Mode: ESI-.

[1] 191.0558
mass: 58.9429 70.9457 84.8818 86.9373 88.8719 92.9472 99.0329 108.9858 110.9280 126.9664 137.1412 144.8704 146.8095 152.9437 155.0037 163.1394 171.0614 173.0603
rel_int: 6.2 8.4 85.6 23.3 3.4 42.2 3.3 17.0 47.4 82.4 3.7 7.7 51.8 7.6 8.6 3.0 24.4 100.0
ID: Tentative composition C7H11O6-. Some main peaks are unassigned, so the spectrum may be mixed. The spectrum may be mixed. Retention time: 65.8 min. Collision energy 35.

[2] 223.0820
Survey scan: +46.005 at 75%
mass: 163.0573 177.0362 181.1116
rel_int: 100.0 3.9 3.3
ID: Tentative composition C8H15O7-. Some main peaks are unassigned, so the spectrum may be mixed. Retention time: 67.9 min. Collision energy 35.

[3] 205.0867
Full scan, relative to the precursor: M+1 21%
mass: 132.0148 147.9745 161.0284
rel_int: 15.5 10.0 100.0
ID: Tentative composition C12H13O3-. Some main peaks are unassigned, so the spectrum may be mixed. Retention time: 67.4 min. Collision energy 35.

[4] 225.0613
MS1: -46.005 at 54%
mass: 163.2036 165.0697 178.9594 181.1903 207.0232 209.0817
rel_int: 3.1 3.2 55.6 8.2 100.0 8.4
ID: Tentative composition C7H13O8-. This scan alone may not settle the call. Some main peaks are unassigned, so the spectrum may be mixed. Retention time: 66.8 min. Collision energy 35.

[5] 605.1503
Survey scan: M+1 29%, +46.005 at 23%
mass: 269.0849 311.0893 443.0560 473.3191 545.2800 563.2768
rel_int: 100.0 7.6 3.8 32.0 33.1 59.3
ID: The ion is C28H29O15-. This scan alone may not settle the call. Some main peaks are unassigned, so the spectrum may be mixed. Retention time: 66.9 min. Collision energy 35.

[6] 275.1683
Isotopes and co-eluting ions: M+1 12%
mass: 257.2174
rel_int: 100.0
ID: Tentative composition C14H27O3S-. This scan alone may not settle the call. Some main peaks are unassigned, so the spectrum may be mixed. Retention time: 66.5 min. Collision energy 35.

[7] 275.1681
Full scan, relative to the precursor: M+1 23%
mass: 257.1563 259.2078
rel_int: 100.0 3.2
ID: Tentative composition C14H27O3S-. This scan alone may not settle the call. Retention time: 66.5 min. Collision energy 35.

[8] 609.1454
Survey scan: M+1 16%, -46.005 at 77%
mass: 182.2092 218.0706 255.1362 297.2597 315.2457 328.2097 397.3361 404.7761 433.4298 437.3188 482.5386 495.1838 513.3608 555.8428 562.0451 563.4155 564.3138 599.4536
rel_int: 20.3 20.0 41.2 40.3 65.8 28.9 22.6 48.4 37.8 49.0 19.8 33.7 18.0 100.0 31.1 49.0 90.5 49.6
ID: Tentative composition C27H29O16-. This scan alone may not settle the call. Some main peaks are unassigned, so the spectrum may be mixed. Retention time: 66.8 min. Collision energy 35.

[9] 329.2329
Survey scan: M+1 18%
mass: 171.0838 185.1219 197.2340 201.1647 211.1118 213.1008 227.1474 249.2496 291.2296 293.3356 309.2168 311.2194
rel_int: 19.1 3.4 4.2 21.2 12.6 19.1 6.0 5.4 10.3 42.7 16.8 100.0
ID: Tentative composition C18H33O5-. Retention time: 68.4 min. Collision energy 35.

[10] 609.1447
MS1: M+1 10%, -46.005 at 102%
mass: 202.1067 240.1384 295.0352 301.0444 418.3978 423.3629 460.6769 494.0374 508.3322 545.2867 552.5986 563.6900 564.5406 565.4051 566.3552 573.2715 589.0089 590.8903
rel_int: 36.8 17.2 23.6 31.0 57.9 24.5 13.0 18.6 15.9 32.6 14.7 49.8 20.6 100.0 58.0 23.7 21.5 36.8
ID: Tentative composition C27H29O16-. This scan alone may not settle the call. Some main peaks are unassigned, so the spectrum may be mixed. Retention time: 65.9 min. Collision energy 35.

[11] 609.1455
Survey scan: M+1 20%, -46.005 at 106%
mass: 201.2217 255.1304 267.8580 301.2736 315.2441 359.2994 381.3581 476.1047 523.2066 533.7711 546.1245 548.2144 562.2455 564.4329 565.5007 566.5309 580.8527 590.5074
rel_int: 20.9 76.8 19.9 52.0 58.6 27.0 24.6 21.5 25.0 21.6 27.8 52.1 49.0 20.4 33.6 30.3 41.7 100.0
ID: Tentative composition C27H29O16-. Some main peaks are unassigned, so the spectrum may be mixed. Retention time: 68.5 min. Collision energy 35.

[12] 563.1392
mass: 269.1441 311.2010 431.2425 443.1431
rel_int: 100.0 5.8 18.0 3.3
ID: Tentative composition C26H27O14-. Another ion of the same compound would help confirm this. Some main peaks are unassigned, so the spectrum may be mixed. The spectrum may be mixed. Retention time: 66.8 min. Collision energy 35.

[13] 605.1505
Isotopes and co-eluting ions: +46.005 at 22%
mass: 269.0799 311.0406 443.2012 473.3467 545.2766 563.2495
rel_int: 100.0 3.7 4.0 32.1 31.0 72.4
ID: The ion is C28H29O15-. This scan alone may not settle the call. Some main peaks are unassigned, so the spectrum may be mixed. Retention time: 67.6 min. Collision energy 35.

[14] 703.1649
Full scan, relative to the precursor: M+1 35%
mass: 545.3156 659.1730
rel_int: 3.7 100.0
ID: Ranked ion formulas (unconfirmed): C29H36O18P- (69% of fragment height). Top candidate: [M-H]- of C29H37O18P. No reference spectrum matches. Retention time: 66.4 min. Collision energy 35.

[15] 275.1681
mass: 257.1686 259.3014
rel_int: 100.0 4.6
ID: Tentative composition C14H27O3S-. This scan alone may not settle the call. Some main peaks are unassigned, so the spectrum may be mixed. Retention time: 66.6 min. Collision energy 35.

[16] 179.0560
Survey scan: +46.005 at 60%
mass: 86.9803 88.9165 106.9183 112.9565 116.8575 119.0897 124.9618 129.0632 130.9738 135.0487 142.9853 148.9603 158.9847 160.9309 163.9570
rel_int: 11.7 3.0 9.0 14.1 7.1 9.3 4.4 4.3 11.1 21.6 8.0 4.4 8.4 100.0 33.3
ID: Tentative composition C6H11O6-. Some main peaks are unassigned, so the spectrum may be mixed. Retention time: 68.3 min. Collision energy 35.

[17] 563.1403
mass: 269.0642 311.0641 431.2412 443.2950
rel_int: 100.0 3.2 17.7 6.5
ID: Tentative composition C26H27O14-. This scan alone may not settle the call. The spectrum may be mixed. Retention time: 68.2 min. Collision energy 35.

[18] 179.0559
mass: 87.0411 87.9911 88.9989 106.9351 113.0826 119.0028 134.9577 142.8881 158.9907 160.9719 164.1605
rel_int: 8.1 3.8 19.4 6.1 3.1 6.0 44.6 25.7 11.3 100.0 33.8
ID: Tentative composition C6H11O6-. Some main peaks are unassigned, so the spectrum may be mixed. The spectrum may be mixed. Retention time: 65.9 min. Collision energy 35.

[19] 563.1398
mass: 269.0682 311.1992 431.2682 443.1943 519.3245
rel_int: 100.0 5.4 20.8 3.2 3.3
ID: The ion is C26H27O14-. This scan alone may not settle the call. The spectrum may be mixed. Retention time: 67.6 min. Collision energy 35.

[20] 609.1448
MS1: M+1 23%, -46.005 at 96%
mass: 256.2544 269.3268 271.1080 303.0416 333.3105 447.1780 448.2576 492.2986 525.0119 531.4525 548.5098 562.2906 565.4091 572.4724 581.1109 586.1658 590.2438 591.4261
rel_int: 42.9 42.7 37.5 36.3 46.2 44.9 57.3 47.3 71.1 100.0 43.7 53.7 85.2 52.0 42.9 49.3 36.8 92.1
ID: Tentative composition C27H29O16-. Another ion of the same compound would help confirm this. Some main peaks are unassigned, so the spectrum may be mixed. Retention time: 67.6 min. Collision energy 35.

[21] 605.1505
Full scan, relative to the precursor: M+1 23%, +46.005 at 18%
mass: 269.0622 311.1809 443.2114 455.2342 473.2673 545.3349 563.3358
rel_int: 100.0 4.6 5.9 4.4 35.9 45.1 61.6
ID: The ion is C28H29O15-. Some main peaks are unassigned, so the spectrum may be mixed. Retention time: 68.2 min. Collision energy 35.

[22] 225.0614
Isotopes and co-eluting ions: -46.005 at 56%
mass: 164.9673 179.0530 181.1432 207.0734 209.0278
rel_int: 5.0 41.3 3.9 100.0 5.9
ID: Tentative composition C7H13O8-. This scan alone may not settle the call. Some main peaks are unassigned, so the spectrum may be mixed. Retention time: 68.2 min. Collision energy 35.

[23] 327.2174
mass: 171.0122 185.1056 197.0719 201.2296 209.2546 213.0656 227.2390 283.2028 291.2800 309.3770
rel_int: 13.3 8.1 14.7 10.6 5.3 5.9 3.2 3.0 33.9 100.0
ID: Tentative composition C18H31O5-. Some main peaks are unassigned, so the spectrum may be mixed. Retention time: 67.1 min. Collision energy 35.

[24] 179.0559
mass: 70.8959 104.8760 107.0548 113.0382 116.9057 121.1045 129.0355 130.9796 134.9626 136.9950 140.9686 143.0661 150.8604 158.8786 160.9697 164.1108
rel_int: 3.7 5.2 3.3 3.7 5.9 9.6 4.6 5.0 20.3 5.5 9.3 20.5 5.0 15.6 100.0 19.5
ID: Tentative composition C6H11O6-. Some main peaks are unassigned, so the spectrum may be mixed. The spectrum may be mixed. Retention time: 67.8 min. Collision energy 35.

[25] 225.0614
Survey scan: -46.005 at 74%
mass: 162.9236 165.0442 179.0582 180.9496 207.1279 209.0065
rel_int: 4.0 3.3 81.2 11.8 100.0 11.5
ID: Tentative composition C7H13O8-. Some main peaks are unassigned, so the spectrum may be mixed. Retention time: 65.7 min. Collision energy 35.

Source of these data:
Listed for the study as a whole: Petroselinum crispum, blank sample
MS platform: LTQ-FT (Thermo Fisher Scientific)
Sample metadata: cultivar: Paramount; treatment: cultivation shelf grown, 34S labeled; organism: Petroselinum crispum; tissue: shoot
Title: LC-MS analysis of parsley
